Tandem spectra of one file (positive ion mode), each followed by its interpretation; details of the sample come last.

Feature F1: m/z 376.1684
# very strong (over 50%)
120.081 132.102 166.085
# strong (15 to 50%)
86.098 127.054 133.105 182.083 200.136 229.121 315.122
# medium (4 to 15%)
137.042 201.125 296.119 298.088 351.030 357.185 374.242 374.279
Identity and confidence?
Mass differences fit C6H8O6 to 200.136. Small ions: 127.054 C10H7+, 120.081 C8H10N+. Often a marker: 120.081 (phenylalanine immonium); isomers are possible. No confident formula. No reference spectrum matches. tR 0.6 min.

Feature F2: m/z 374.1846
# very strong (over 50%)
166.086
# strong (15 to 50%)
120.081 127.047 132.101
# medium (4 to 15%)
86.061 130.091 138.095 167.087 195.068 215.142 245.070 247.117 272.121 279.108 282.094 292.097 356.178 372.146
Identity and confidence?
Small ions: 120.081 C8H10N+. Often a marker: 120.081 (phenylalanine immonium); isomers are possible. No confident formula. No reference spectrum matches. tR 0.6 min.

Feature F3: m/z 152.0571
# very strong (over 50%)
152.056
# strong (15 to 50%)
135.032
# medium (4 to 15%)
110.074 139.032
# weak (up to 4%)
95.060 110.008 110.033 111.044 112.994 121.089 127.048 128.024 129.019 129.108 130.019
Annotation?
Ion formula C5H6N5O+; adduct and structure open. This scan alone may not settle the call. tR 0.7 min.

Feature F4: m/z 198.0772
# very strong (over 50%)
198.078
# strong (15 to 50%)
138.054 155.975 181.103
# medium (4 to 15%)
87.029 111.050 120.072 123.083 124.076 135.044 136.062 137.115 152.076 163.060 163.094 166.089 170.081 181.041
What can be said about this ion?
Mass differences fit C2H2O3 to 124.076. Small ions: 124.076 C7H10NO+. No confident formula. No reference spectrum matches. tR 0.7 min.

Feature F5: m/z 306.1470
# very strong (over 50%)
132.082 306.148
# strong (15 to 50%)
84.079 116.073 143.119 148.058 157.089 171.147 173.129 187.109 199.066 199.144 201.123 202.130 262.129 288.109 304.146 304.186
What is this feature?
Small ions: 143.119 C7H15N2O+. No confident formula. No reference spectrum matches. tR 0.7 min.

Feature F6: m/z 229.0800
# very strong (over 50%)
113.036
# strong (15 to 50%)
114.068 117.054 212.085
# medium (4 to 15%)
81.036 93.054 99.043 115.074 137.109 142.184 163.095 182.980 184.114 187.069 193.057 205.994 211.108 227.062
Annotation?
Ion formula C9H13N2O5+; adduct and structure open. This scan alone may not settle the call. tR 0.9 min.

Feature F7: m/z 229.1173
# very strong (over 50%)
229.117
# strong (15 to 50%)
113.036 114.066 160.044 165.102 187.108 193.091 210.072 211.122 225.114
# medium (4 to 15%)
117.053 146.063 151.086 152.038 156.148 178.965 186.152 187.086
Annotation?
Mass differences fit C2H2O to 187.108, CH2O2 + H2O to 165.102. No confident formula. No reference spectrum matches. tR 0.9 min.

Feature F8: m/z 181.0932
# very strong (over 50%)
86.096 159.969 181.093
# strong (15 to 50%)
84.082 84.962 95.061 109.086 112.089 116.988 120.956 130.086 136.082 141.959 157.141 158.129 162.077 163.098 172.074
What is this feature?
Small ions: 86.096 C5H12N+. Often a marker: 86.096 (leucine or isoleucine immonium); isomers are possible. No confident formula. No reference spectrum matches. tR 0.9 min.

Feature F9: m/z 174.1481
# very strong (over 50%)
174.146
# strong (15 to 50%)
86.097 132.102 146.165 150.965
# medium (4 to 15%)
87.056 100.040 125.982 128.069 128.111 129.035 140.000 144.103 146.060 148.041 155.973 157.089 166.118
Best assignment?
Mass differences fit C3H6 to 132.102. Small ions: 132.102 C6H14NO2+, 86.097 C5H12N+. Often a marker: 86.097 (leucine or isoleucine immonium); isomers are possible. No confident formula. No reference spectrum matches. tR 1.2 min.

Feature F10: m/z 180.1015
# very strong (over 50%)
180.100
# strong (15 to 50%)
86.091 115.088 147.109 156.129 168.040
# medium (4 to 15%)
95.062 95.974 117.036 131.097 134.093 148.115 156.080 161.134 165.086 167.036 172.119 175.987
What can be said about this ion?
Ion formula probably C10H14NO2+. Some main peaks are unassigned, so the spectrum may be mixed. tR 1.2 min.

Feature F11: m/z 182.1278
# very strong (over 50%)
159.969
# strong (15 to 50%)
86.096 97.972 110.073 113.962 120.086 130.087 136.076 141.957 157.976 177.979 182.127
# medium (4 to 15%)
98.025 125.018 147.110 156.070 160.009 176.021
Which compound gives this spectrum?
Small ions: 86.096 C5H12N+. Often a marker: 86.096 (leucine or isoleucine immonium); isomers are possible. No confident formula. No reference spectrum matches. tR 1.3 min.

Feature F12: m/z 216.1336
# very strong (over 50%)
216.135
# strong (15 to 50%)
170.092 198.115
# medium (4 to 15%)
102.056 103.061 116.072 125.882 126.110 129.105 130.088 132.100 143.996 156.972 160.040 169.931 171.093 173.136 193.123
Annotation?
Mass differences fit C2H6O to 170.092. Small ions: 170.092 C7H12N3O2+, 102.056 C4H8NO2+. No confident formula. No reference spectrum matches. tR 1.3 min.

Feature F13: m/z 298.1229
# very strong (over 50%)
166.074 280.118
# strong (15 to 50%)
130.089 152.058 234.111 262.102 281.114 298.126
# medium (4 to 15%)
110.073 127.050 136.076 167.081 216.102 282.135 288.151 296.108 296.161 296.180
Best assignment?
Mass differences fit 2 H2O to 262.102. Small ions: 136.076 C8H10NO+, 127.050 C5H7N2O2+. No confident formula. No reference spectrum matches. tR 1.5 min.

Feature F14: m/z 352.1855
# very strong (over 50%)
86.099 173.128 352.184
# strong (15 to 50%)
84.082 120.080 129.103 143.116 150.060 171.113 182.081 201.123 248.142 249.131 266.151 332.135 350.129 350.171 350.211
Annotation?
Small ions: 173.128 C8H17N2O2+, 129.103 C6H13N2O+, 120.080 C8H10N+. Often a marker: 120.080 (phenylalanine immonium); isomers are possible. No confident formula. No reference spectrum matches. tR 2.1 min.

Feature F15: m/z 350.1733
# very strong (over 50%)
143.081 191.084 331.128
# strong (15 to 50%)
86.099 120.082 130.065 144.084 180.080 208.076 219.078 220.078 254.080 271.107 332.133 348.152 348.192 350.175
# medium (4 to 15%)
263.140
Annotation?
Ion formula C14H28N3O5S+; adduct and structure open. This scan alone may not settle the call. tR 2.2 min.

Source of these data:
Source: Mus musculus
Instrument: maXis
Study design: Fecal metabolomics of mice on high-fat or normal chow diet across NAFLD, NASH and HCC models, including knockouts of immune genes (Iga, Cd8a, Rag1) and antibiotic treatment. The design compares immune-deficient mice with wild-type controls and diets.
Run details: strain: FVB; time: 2-3 months; extract: ethanol-water (9:1); treatment: normal chow diet; material: feces; antibiotics: none; method: reverse phase C18, ESI positive, maXis Impact HD
Study: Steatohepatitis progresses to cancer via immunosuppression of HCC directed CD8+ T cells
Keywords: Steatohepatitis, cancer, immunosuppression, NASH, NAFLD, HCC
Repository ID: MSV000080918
